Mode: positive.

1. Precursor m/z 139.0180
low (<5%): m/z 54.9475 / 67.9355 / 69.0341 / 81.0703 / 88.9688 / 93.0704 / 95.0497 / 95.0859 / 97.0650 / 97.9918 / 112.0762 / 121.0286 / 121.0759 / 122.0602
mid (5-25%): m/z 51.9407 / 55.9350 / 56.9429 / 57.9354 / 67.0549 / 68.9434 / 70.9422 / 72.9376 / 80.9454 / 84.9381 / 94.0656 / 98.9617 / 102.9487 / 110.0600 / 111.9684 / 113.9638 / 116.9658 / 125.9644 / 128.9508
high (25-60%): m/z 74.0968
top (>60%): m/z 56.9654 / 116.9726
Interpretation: Reads as inorganic or metal-containing ion. Estimated probability 0.80. Observed at 6.3 min.

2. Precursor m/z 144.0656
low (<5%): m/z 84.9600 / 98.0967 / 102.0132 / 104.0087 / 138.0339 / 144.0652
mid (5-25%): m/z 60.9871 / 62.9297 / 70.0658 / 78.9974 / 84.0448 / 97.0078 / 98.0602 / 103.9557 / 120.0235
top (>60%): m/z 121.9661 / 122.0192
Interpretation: Composition C6H10NO3+; not identified further. This scan alone may not settle the call. Much of the strong signal is not assigned to this ion. Observed at 6.3 min.

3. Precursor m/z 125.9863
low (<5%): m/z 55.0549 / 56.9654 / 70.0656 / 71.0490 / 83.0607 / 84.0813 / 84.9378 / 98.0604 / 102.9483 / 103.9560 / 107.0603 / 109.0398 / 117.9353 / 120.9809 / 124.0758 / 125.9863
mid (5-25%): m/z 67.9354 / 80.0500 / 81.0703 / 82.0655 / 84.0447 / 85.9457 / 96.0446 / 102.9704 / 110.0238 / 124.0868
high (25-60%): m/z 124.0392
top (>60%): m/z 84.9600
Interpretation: Unknown. Observed at 6.3 min.

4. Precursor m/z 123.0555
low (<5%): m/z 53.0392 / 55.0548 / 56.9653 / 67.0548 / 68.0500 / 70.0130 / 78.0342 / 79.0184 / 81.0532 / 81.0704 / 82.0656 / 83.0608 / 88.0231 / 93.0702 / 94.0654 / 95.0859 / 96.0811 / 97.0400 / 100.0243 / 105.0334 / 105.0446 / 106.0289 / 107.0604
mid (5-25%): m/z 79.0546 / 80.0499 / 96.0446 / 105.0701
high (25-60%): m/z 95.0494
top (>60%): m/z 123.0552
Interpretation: Composition C6H7N2O+; not identified further. Class: Pyridines and derivatives. Estimated probability 1.00. Observed at 6.4 min.
Peak assignments: 53.0392 C4H5+ (C2H2N2O lost); 67.0548 C5H7+ (CN2O lost); 78.0342 C5H4N+ (CH3NO lost); 79.0184 C5H3O+ (CH4N2 lost); 80.0499 C5H6N+ (HNCO lost); 96.0446 C5H6NO+ (HCN lost); 106.0289 C6H4NO+ (NH3 lost); 123.0552 precursor

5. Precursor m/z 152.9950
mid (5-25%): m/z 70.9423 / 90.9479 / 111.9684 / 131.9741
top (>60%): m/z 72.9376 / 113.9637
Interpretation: Reads as inorganic or metal-containing ion. Estimated probability 0.80. Observed at 6.4 min.

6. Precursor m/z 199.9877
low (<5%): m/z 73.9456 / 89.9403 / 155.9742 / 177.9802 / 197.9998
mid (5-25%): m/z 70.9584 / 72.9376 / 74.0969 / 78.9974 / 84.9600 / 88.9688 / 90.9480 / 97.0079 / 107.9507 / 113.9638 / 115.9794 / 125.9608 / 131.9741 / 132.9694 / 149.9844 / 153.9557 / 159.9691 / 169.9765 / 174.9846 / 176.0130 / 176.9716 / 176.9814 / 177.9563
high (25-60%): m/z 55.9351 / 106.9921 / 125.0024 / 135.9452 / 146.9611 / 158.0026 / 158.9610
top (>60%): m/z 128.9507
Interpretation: Reads as inorganic or metal-containing ion. Estimated probability 0.80. Observed at 6.4 min.

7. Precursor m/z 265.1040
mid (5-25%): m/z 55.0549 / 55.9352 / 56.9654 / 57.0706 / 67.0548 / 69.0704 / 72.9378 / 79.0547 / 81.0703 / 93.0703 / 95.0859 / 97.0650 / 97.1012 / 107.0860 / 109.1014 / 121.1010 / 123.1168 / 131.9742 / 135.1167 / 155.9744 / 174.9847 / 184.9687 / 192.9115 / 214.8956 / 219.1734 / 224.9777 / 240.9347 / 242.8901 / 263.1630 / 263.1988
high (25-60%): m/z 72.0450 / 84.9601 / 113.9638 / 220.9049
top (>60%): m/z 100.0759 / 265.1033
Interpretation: Ion formula probably C12H18NaO5+. This scan alone may not settle the call. Much of the strong signal is not assigned to this ion. Observed at 6.4 min.

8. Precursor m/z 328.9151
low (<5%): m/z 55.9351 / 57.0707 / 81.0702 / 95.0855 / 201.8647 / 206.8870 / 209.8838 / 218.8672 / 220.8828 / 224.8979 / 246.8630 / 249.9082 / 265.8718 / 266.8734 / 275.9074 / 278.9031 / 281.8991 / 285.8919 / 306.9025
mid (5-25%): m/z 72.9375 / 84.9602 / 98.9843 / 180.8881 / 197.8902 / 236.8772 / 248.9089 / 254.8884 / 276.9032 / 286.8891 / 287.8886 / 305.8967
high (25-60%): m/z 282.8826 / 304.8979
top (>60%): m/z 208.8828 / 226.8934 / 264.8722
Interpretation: Reads as inorganic or metal-containing ion. Estimated probability 0.80. Observed at 6.4 min.

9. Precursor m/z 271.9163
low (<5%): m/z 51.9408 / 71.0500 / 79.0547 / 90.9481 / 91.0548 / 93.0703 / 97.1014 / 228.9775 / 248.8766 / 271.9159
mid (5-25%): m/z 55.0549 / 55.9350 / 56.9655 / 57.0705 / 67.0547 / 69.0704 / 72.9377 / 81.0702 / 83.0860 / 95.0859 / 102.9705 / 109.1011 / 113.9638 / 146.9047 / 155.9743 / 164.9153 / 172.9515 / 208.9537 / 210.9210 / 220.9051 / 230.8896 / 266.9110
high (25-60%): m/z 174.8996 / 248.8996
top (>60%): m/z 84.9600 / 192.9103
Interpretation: Reads as inorganic or metal-containing ion. Estimated probability 0.80. Observed at 6.4 min.

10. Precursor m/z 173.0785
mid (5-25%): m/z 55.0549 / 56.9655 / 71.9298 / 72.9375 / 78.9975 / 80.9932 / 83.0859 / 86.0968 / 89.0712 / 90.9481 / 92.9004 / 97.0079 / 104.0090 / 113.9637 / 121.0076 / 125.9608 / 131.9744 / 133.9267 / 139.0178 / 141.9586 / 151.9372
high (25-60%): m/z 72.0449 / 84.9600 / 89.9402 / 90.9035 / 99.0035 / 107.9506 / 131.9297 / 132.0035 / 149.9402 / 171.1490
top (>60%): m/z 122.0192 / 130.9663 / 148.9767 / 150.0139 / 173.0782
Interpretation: Ion formula probably C6H14NaO4+. This spectrum alone may not be enough to confirm it. Much of the strong signal is not assigned to this ion. Observed at 6.4 min.

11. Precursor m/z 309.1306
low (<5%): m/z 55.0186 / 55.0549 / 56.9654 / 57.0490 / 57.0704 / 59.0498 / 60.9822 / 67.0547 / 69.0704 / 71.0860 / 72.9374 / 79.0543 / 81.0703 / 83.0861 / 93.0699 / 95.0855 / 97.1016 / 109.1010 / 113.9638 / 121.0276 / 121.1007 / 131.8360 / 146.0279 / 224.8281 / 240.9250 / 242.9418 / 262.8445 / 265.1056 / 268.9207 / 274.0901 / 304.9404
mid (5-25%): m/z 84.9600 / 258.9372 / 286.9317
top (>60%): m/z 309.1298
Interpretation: Ion formula probably C12H17N6O4+. This ion alone may not settle the call. Observed at 6.4 min.

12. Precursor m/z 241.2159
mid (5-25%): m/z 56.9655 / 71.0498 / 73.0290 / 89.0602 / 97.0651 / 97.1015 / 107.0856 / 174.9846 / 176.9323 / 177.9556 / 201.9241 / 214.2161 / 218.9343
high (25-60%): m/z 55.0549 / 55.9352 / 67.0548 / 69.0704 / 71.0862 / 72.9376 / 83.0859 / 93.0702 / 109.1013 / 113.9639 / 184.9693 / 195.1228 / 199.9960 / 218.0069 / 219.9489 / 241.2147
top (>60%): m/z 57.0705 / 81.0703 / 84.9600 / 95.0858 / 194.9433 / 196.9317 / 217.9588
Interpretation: Composition C15H29O2+; not identified further. Much of the strong signal is not assigned to this ion. Observed at 6.4 min.

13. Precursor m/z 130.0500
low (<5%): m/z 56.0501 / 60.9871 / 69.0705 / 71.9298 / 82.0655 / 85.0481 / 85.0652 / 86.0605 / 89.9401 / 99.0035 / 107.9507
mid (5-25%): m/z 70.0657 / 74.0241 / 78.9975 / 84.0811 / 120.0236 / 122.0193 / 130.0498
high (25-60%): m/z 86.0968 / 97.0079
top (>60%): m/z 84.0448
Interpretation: [M+H]+ of C5H7NO3; probably Pyroglutamic acid, O=C1CCC(C(=O)O)N1 or a near isomer. Observed at 6.4 min.

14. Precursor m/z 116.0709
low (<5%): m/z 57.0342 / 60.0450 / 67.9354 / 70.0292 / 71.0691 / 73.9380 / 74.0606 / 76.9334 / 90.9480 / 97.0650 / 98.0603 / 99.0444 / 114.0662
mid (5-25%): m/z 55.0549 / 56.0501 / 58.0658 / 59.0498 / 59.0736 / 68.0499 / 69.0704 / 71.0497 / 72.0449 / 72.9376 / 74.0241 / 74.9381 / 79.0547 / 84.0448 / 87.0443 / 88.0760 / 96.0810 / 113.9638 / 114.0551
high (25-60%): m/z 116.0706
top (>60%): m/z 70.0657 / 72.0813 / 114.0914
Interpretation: C5H10NO2+; most likely C5H9NO2 as [M+H]+. No structure assigned. Estimated probability 0.84. Observed at 6.4 min.
Peak assignments: 55.0549 C4H7+ (CH3NO2 lost); 56.0501 C3H6N+ (C2H4O2 lost); 58.0658 C3H8N+ (C2H2O2 lost); 59.0498 C3H7O+ (C2H3NO lost); 68.0499 C4H6N+ (CH4O2 lost); 70.0657 C4H8N+ (CH2O2 lost); 71.0497 C4H7O+ (CH3NO lost); 72.0449 C3H6NO+ (C2H4O lost); 72.0813 C4H10N+ (CO2 lost); 74.0241 C2H4NO2+ (C3H6 lost); 84.0448 C4H6NO+ (CH4O lost); 87.0443 C4H7O2+ (CH3N lost); 88.0760 C4H10NO+ (CO lost); 116.0706 precursor

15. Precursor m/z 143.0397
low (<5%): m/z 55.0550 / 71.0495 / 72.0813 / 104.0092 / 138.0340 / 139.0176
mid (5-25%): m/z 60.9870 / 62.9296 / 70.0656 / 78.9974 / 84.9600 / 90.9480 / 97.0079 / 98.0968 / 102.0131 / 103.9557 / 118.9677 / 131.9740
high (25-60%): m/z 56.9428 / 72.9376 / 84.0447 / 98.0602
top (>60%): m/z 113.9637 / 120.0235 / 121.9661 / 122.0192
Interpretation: Reads as inorganic or metal-containing ion. This scan alone may not settle the call. Estimated probability 0.78. Observed at 6.4 min.

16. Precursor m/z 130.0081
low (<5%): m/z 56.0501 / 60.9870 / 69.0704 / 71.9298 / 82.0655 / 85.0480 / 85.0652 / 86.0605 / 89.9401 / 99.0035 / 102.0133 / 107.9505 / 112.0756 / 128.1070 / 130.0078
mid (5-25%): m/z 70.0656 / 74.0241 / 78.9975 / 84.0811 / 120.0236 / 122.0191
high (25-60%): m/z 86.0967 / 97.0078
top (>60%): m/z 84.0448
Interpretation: No confident match or formula. Observed at 6.4 min.

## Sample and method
MS platform: Q Exactive Plus
Preparation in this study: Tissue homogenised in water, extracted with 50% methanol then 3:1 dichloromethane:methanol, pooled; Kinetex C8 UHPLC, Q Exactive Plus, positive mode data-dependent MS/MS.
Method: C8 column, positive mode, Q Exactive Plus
Run type: pooled QC
Study: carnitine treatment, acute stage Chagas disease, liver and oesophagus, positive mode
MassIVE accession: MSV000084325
